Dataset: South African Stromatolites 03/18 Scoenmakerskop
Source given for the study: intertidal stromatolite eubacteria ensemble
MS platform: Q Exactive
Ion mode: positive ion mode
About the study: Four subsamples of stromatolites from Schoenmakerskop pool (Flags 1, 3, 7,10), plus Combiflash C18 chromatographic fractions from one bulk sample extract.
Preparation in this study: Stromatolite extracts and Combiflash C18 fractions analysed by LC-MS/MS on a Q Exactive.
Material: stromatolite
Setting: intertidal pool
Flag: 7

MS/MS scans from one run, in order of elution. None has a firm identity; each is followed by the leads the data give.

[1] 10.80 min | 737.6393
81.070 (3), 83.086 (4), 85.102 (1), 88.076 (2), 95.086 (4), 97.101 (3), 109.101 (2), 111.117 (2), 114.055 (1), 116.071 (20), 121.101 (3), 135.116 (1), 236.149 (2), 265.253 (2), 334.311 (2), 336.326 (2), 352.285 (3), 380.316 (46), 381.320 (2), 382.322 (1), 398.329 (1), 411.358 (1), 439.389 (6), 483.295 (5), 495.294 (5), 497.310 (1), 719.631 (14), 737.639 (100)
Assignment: Mass differences fit H2O to 719.631. Formula candidates: C44H85N2O6+ 0.53. Top candidate: [M+H]+ of C44H84N2O6. Under C44H85N2O6+: main product ions: 719.631 C44H83N2O5+, 439.389 C26H51N2O3+, 380.316 C23H42NO3+, 352.285 C21H38NO3+, 265.253 C18H33O+, 236.149 C10H22NO5+, 121.101 C9H13+, 116.071 C5H10NO2+, 109.101 C8H13+, 97.101 C7H13+, 95.086 C7H11+, 83.086 C6H11+, 81.070 C6H9+. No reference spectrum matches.

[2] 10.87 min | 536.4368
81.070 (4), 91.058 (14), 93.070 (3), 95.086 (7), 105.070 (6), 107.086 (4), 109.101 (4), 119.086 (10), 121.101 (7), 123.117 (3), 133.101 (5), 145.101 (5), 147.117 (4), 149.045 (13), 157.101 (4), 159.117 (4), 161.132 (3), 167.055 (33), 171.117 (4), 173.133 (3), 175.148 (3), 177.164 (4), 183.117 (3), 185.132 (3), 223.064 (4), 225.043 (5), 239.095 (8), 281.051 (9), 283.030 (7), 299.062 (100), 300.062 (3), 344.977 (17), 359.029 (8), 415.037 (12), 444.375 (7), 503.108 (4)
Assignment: Likely siloxane background ion.

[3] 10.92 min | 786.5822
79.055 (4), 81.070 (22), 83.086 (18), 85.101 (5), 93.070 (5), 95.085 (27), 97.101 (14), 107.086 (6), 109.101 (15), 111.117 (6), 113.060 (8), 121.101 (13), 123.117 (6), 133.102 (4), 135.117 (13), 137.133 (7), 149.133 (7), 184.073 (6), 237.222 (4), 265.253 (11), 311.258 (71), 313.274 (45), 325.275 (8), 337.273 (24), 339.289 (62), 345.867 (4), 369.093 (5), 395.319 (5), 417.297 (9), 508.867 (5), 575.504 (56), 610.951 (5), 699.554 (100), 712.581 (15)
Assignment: Mass differences fit C2H2O3 to 712.581. Low-mass fragments fit 149.133 C11H17+, 137.133 C10H17+, 135.117 C10H15+, 123.117 C9H15+, 121.101 C9H13+, 113.060 C6H9O2+, 111.117 C8H15+, 109.101 C8H13+, 107.086 C8H11+, 97.101 C7H13+, 95.085 C7H11+, 85.101 C6H13+, 83.086 C6H11+, 81.070 C6H9+. No confident formula. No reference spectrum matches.

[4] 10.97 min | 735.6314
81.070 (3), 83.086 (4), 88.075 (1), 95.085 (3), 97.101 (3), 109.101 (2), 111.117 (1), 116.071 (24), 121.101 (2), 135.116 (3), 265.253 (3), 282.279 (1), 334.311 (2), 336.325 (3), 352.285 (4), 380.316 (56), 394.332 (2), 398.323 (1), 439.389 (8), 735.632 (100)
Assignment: Low-mass fragments fit 116.071 C5H10NO2+, 97.101 C7H13+, 83.086 C6H11+, 81.070 C6H9+. No confident formula. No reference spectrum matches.

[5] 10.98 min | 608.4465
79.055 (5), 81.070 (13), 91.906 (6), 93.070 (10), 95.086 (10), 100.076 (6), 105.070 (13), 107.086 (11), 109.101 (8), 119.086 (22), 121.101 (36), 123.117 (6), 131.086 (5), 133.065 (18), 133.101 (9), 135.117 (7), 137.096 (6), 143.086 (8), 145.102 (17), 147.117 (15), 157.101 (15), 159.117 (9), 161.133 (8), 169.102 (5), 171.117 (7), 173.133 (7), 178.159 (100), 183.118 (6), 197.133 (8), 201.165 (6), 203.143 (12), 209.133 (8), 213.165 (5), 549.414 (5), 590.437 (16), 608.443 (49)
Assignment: Best ion formula, uncertain: C42H58NO2+. Another ion of the same compound would help confirm this.
Assigned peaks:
  608.443 C42H58NO2+ precursor
  590.437 C42H56NO+ (H2O lost)
  213.165 C16H21+
  209.133 C16H17+
  203.143 C14H19O+
  201.165 C15H21+
  197.133 C15H17+
  183.118 C14H15+
  178.159 C12H20N+
  173.133 C13H17+
  171.117 C13H15+
  169.102 C13H13+
  161.133 C12H17+
  159.117 C12H15+
  157.101 C12H13+
  147.117 C11H15+
  145.102 C11H13+
  143.086 C11H11+
  137.096 C9H13O+
  135.117 C10H15+
  133.101 C10H13+
  133.065 C9H9O+
  131.086 C10H11+
  123.117 C9H15+
  121.101 C9H13+
  119.086 C9H11+
  109.101 C8H13+
  107.086 C8H11+
  105.070 C8H9+
  100.076 C5H10NO+
  95.086 C7H11+
  93.070 C7H9+
  81.070 C6H9+
  79.055 C6H7+

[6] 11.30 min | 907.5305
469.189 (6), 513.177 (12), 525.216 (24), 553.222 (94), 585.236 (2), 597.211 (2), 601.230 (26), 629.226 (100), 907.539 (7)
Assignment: Best ion formula, uncertain: C55H72N4NaO6+. Another ion of the same compound would help confirm this.
Assigned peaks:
  907.539 C55H72N4NaO6+ precursor
  601.230 C35H34N2NaO6+

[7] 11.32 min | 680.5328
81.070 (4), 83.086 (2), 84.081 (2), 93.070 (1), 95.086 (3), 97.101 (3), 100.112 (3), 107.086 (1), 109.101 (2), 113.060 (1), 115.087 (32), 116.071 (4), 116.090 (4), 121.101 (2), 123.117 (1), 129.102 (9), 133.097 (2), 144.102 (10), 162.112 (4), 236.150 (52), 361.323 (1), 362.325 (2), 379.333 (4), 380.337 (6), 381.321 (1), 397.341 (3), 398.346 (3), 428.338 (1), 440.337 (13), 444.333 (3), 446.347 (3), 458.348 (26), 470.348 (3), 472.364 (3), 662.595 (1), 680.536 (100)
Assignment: Low-mass fragments fit 144.102 C7H14NO2+, 116.071 C5H10NO2+, 115.087 C5H11N2O+, 100.112 C6H14N+, 97.101 C7H13+, 81.070 C6H9+. No confident formula. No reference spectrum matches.

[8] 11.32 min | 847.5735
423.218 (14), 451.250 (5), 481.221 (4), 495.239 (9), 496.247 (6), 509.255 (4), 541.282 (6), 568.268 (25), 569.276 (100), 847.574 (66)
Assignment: C53H75N4O5+; most likely C53H74N4O5 as [M+H]+. No structure assigned. This scan alone may not settle the call.
Assigned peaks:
  847.574 C53H75N4O5+ precursor
  569.276 C33H37N4O5+
  568.268 C33H36N4O5+•
  541.282 C32H37N4O4+
  495.239 C30H31N4O3+

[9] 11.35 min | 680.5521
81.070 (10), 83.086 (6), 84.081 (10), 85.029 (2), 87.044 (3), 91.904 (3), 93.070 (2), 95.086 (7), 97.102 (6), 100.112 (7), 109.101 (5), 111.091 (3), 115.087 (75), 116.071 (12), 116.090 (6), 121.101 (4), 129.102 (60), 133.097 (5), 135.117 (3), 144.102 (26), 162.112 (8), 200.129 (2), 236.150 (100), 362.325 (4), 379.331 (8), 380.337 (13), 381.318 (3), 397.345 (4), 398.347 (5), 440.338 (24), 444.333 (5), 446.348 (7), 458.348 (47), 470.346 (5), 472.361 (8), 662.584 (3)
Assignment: Low-mass fragments fit 144.102 C7H14NO2+, 133.097 C5H13N2O2+, 129.102 C6H13N2O+, 116.071 C5H10NO2+, 115.087 C5H11N2O+, 100.112 C6H14N+, 97.102 C7H13+, 95.086 C7H11+, 84.081 C5H10N+, 83.086 C6H11+, 81.070 C6H9+. No confident formula. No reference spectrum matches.

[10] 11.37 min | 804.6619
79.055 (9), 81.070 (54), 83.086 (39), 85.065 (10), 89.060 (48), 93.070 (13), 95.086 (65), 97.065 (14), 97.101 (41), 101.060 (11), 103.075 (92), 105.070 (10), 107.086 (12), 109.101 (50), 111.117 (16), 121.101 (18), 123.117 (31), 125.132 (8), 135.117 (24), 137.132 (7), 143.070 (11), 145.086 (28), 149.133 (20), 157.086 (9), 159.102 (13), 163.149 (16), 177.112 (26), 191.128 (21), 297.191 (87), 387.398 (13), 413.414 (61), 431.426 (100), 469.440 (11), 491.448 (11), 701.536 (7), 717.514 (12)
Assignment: Low-mass fragments fit 163.149 C12H19+, 157.086 C8H13O3+, 149.133 C11H17+, 145.086 C7H13O3+, 137.132 C10H17+, 135.117 C10H15+, 125.132 C9H17+, 123.117 C9H15+, 121.101 C9H13+, 111.117 C8H15+, 109.101 C8H13+, 107.086 C8H11+, 105.070 C8H9+, 103.075 C5H11O2+, 101.060 C5H9O2+, 97.101 C7H13+, 97.065 C6H9O+, 95.086 C7H11+, 93.070 C7H9+, 89.060 C4H9O2+, 85.065 C5H9O+, 83.086 C6H11+, 81.070 C6H9+, 79.055 C6H7+. No confident formula. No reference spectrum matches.

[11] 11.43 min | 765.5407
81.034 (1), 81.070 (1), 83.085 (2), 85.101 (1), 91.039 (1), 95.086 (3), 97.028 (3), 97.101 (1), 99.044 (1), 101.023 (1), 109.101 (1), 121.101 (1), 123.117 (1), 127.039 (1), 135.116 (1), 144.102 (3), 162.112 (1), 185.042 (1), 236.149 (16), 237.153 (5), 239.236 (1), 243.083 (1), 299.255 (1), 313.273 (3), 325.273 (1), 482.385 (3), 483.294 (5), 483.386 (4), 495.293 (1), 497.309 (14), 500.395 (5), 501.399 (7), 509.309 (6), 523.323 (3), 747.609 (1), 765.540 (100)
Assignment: Low-mass fragments fit 123.117 C9H15+, 109.101 C8H13+, 97.101 C7H13+, 97.028 C5H5O2+, 95.086 C7H11+, 91.039 C3H7O3+, 83.085 C6H11+, 81.070 C6H9+. No confident formula. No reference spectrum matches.

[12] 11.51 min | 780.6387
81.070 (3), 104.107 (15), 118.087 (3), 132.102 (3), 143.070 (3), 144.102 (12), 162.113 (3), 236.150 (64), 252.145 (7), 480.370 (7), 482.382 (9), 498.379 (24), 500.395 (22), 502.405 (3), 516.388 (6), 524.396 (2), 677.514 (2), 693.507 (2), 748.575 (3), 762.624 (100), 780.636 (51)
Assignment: Low-mass fragments fit 144.102 C7H14NO2+, 104.107 C5H14NO+. No confident formula. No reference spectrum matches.

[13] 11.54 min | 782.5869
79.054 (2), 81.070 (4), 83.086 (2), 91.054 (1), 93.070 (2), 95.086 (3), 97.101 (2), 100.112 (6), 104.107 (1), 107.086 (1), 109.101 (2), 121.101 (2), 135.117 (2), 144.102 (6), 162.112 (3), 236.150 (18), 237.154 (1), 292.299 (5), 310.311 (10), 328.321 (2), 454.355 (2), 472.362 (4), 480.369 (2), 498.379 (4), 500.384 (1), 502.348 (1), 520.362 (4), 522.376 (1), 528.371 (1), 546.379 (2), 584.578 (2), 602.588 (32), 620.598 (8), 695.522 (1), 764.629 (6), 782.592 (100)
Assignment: Low-mass fragments fit 144.102 C7H14NO2+, 135.117 C10H15+, 109.101 C8H13+, 100.112 C6H14N+, 97.101 C7H13+, 95.086 C7H11+, 93.070 C7H9+, 81.070 C6H9+, 79.054 C6H7+. No confident formula. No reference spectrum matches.

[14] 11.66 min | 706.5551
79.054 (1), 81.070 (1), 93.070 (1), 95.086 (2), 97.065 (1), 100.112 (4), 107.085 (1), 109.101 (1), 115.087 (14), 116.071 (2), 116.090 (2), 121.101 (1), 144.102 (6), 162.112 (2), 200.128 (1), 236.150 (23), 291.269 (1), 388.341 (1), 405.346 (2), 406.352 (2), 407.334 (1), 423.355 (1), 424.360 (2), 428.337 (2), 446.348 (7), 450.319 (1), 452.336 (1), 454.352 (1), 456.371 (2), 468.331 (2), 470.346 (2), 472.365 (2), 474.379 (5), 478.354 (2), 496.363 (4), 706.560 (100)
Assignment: Low-mass fragments fit 116.071 C5H10NO2+, 115.087 C5H11N2O+, 100.112 C6H14N+, 95.086 C7H11+, 81.070 C6H9+. No confident formula. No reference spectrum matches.

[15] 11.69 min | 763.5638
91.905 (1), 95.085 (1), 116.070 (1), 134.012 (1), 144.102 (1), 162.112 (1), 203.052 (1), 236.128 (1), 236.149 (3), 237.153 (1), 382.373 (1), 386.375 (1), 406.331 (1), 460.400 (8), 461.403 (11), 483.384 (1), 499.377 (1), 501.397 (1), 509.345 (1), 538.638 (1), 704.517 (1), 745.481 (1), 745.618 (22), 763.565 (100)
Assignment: Best ion formula, uncertain: C43H81NaO7P+. Another ion of the same compound would help confirm this.

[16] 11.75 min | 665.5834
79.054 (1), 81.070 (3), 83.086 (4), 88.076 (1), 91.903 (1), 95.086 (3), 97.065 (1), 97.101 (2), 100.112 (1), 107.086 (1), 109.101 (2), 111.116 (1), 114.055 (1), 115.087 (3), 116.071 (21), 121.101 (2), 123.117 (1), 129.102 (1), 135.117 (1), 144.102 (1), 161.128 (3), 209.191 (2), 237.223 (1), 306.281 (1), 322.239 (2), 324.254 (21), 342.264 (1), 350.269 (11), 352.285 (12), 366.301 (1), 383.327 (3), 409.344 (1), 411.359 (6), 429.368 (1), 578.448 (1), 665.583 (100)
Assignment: Best ion formula, uncertain: C40H77N2O5+.
Assigned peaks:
  665.583 C40H77N2O5+ precursor
  429.368 C24H49N2O4+
  411.359 C24H47N2O3+
  409.344 C24H45N2O3+
  383.327 C22H43N2O3+
  352.285 C21H38NO3+
  350.269 C21H36NO3+
  342.264 C19H36NO4+
  324.254 C19H34NO3+
  322.239 C19H32NO3+
  306.281 C20H36NO+
  209.191 C14H25O+
  161.128 C7H17N2O2+
  144.102 C7H14NO2+
  135.117 C10H15+
  129.102 C6H13N2O+
  121.101 C9H13+
  116.071 C5H10NO2+
  115.087 C5H11N2O+
  114.055 C5H8NO2+
  111.116 C8H15+
  109.101 C8H13+
  107.086 C8H11+
  97.101 C7H13+
  95.086 C7H11+
  88.076 C4H10NO+
  83.086 C6H11+
  81.070 C6H9+
Structure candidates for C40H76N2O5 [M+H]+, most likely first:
  CCCCCCC=CCCCCCCCC(=O)OC(CCCCCCCCCC)CCCCCCCC(=O)NC(CCCN)C(=O)O, p=15%
  CCCCCCCCCCCCCC(CC(=O)NC(CCCN)C(=O)O)OC(=O)CCCCCCCCCC1CC1CCCCCC, p=8%
  CCCCCCCCCC=CCCCCCCCC(=O)OC(CCCCCCCC)CCCCCCC(=O)NC(CCCN)C(=O)O, p=6%
  something else, p=71%
